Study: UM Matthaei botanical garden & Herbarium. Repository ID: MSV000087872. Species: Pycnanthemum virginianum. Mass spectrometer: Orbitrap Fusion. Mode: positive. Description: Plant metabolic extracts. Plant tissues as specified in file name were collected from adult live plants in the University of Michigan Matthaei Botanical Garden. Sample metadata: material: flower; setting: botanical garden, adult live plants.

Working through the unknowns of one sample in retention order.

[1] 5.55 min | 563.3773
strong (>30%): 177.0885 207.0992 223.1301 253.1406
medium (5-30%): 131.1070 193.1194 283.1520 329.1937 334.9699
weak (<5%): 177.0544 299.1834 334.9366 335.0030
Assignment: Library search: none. Formula candidates: C27H56NaO10+, score 0.64. If right, neutral C27H56O10, [M+Na]+. Under C27H56NaO10+: peaks explained: 329.1937 C15H30NaO6+, 299.1834 C14H28NaO5+, 177.0544 C10H9O3+, 131.1070 C7H15O2+.

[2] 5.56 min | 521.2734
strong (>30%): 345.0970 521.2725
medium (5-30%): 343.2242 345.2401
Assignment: Ion formula C26H42NaO9+; adduct and structure open. A better scan would help confirm this.

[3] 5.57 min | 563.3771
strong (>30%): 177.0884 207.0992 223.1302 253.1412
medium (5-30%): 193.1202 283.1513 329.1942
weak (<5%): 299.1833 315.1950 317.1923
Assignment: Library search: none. Formula candidates: C27H56NaO10+, score 0.72. If right, neutral C27H56O10, [M+Na]+. Under C27H56NaO10+: fragment formulas: 329.1942 C15H30NaO6+, 299.1833 C14H28NaO5+.
